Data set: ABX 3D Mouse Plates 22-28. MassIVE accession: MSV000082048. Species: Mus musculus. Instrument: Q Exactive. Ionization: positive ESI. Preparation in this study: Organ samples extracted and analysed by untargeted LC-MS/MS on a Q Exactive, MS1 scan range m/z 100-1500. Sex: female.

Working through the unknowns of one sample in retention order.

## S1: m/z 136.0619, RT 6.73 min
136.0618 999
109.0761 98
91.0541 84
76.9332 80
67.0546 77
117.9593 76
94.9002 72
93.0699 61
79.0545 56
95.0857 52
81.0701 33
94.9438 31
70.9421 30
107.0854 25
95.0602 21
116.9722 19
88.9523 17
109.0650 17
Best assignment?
Tentative composition C5H6N5+.

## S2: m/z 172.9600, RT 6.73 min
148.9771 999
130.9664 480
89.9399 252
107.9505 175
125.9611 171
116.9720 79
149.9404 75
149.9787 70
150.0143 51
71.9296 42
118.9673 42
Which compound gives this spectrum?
Reads as inorganic or metal-containing ion.

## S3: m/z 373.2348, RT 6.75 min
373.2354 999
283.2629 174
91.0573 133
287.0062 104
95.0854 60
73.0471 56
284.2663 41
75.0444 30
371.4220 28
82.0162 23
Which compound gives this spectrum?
Tentative composition C21H34NaO4+. A better scan would help confirm this.
